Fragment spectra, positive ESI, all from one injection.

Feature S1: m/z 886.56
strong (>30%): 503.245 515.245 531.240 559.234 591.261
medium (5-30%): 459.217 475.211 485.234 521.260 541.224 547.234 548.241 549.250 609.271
Tentative composition C55H73N4O6+. What was isolated is the M+1 isotope of that ion. tR 578 s.

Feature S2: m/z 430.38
strong (>30%): 165.091
medium (5-30%): 57.071 71.086 85.102 149.096 163.112 164.083 166.094 177.091 191.107 205.123
weak (<5%): 95.086 219.138 430.380
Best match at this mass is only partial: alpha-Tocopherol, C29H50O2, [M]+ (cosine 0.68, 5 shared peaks). Fragments with one fitting formula: 163.112 C11H15O+, 149.096 C10H13O+, 85.102 C6H13+, 71.086 C5H11+, 57.071 C4H9+. tR 579 s.

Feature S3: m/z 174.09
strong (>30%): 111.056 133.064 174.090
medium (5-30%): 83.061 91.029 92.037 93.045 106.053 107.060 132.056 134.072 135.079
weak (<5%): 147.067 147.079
Fragments with one fitting formula: 147.067 C7H7N4+, 132.056 C7H6N3+, 107.060 C6H7N2+. tR 579 s.

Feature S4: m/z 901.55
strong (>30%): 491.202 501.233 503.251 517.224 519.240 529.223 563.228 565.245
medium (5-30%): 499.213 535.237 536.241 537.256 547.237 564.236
No annotation. tR 579 s.

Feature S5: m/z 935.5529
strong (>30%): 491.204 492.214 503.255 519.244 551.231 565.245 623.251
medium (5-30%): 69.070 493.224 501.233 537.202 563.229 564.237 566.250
Fragments with one fitting formula: 69.070 C5H9+. tR 580 s.

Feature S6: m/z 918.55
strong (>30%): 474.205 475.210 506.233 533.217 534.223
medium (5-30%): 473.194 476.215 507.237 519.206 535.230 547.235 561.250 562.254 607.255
Tentative composition C55H73N4O8+. What was isolated is the M+1 isotope of that ion. tR 580 s.

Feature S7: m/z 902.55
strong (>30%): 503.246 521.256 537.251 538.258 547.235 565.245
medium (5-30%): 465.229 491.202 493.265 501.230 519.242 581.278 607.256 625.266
Tentative composition C55H73N4O7+. What was isolated is the M+1 isotope of that ion. tR 581 s.

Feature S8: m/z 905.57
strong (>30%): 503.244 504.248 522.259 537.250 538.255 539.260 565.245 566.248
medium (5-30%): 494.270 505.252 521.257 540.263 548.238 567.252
Tentative composition C55H75N4O7+. What was isolated is the M+2 isotope of that ion. tR 581 s.

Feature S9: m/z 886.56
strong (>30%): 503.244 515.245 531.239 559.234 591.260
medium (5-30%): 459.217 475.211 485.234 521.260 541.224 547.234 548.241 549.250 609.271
Tentative composition C55H73N4O6+. What was isolated is the M+1 isotope of that ion. tR 582 s.

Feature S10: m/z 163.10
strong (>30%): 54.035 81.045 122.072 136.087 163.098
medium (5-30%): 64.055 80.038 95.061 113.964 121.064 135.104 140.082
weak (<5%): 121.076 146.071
Fragments with one fitting formula: 122.072 C6H8N3+, 95.061 C5H7N2+, 81.045 C4H5N2+, 54.035 C3H4N+. tR 582 s.

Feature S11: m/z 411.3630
strong (>30%): 69.071 81.071 83.086 95.086 135.117 175.112 411.363
medium (5-30%): 57.071 71.086 85.102 97.065 109.102 161.096 163.148
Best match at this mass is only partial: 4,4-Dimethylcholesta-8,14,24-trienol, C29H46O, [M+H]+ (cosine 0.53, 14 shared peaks). Fragments with one fitting formula: 163.148 C12H19+, 109.102 C8H13+, 97.065 C6H9O+, 95.086 C7H11+, 85.102 C6H13+, 83.086 C6H11+, 81.071 C6H9+, 71.086 C5H11+, 69.071 C5H9+. tR 583 s.

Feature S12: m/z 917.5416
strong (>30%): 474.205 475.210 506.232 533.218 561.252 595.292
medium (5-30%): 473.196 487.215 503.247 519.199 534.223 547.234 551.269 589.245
Not annotated. tR 584 s.

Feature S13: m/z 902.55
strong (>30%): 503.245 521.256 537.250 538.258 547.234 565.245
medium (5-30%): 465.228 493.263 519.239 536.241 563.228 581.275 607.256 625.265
Tentative composition C55H73N4O7+. What was isolated is the M+1 isotope of that ion. tR 584 s.

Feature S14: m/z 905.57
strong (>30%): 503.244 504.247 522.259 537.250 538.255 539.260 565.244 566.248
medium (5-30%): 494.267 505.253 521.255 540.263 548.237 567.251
Tentative composition C55H75N4O7+. What was isolated is the M+2 isotope of that ion. tR 585 s.

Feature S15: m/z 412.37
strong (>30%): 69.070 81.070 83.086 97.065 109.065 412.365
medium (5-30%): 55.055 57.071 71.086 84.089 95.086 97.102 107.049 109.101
Fragments with one fitting formula: 109.101 C8H13+, 109.065 C7H9O+, 107.049 C7H7O+, 97.102 C7H13+, 97.065 C6H9O+, 95.086 C7H11+, 83.086 C6H11+, 81.070 C6H9+, 71.086 C5H11+, 69.070 C5H9+, 57.071 C4H9+, 55.055 C4H7+. tR 587 s.

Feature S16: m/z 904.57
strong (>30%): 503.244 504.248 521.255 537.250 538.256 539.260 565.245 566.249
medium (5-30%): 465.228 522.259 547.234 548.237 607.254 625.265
Tentative composition C55H75N4O7+. What was isolated is the M+1 isotope of that ion. tR 587 s.

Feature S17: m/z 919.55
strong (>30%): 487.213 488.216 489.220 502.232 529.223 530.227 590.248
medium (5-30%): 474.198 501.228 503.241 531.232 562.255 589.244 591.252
Likely formula C55H72N4O8 ([M+H]+, ion C55H73N4O8+). What was isolated is the M+2 isotope of that ion. tR 587 s.

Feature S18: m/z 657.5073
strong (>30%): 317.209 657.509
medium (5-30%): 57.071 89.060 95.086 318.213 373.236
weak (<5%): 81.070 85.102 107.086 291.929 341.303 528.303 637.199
Fragments with one fitting formula: 107.086 C8H11+, 95.086 C7H11+, 89.060 C4H9O2+, 85.102 C6H13+, 81.070 C6H9+, 57.071 C4H9+. tR 587 s.

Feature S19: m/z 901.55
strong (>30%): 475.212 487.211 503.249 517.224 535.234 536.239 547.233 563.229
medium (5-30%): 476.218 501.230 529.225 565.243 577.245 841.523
No annotation. tR 588 s.

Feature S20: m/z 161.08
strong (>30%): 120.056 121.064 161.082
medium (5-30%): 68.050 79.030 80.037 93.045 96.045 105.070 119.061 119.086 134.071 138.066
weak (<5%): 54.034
Fragments with one fitting formula: 96.045 C5H6NO+, 93.045 C5H5N2+, 79.030 C4H3N2+, 68.050 C4H6N+, 54.034 C3H4N+. tR 588 s.

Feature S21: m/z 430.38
strong (>30%): 165.091
medium (5-30%): 57.071 69.070 71.086 85.102 149.096 163.112 164.083 166.094 167.070 177.091 191.106 205.122 311.294
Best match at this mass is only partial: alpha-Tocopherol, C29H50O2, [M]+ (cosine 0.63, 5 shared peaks). Fragments with one fitting formula: 149.096 C10H13O+, 85.102 C6H13+, 71.086 C5H11+, 69.070 C5H9+, 57.071 C4H9+. tR 588 s.

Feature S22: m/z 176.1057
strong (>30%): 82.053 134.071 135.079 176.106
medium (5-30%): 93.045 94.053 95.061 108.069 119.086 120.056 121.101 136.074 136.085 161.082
Fragments with one fitting formula: 161.082 C8H9N4+, 134.071 C7H8N3+, 120.056 C6H6N3+, 119.086 C9H11+. tR 588 s.

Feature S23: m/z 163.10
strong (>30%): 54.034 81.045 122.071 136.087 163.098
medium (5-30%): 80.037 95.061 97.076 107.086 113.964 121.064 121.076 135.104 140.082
Fragments with one fitting formula: 107.086 C8H11+, 95.061 C5H7N2+, 81.045 C4H5N2+, 54.034 C3H4N+. tR 589 s.

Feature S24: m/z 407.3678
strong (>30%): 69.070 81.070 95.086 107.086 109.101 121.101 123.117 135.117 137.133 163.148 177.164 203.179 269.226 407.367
Fragments with one fitting formula: 163.148 C12H19+, 137.133 C10H17+, 109.101 C8H13+, 107.086 C8H11+, 95.086 C7H11+, 81.070 C6H9+, 69.070 C5H9+. tR 590 s.

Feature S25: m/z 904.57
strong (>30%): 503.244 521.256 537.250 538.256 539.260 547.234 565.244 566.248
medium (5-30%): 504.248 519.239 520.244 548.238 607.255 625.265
Tentative composition C55H75N4O7+. What was isolated is the M+1 isotope of that ion. tR 590 s.

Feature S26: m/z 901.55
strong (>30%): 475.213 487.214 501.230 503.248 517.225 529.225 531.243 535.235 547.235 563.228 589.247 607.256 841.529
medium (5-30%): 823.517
Not annotated. tR 591 s.

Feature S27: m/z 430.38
strong (>30%): 165.091
medium (5-30%): 57.071 71.086 85.102 149.096 163.112 164.083 166.095 167.070 177.091 191.107 205.123 311.295 430.380
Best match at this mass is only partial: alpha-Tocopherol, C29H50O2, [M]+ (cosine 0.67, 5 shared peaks). Fragments with one fitting formula: 163.112 C11H15O+, 149.096 C10H13O+, 85.102 C6H13+, 71.086 C5H11+. tR 592 s.

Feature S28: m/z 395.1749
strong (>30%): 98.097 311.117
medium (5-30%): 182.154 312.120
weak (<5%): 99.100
Fragments with one fitting formula: 98.097 C6H12N+. tR 592 s.

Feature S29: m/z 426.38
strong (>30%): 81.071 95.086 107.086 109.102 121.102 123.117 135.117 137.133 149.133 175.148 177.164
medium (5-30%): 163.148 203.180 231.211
Fragments with one fitting formula: 163.148 C12H19+, 149.133 C11H17+, 137.133 C10H17+, 109.102 C8H13+, 107.086 C8H11+, 95.086 C7H11+, 81.071 C6H9+. tR 593 s.

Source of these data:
Organism or sample type: Euphorbiaceae
Mass spectrometer: Q-Exactive Plus
Preparation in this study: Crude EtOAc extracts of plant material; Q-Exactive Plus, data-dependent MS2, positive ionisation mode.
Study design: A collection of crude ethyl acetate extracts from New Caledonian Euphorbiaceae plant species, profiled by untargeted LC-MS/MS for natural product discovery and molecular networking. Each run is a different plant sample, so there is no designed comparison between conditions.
Extract: ethyl acetate
Material: plant crude extract
Method: Q-Exactive Plus, ddMS2, positive mode
Setting: New Caledonia
Title: New Caledonian Euphorbiaceae part1
Tags: euphorbiaceae, new-caledonia
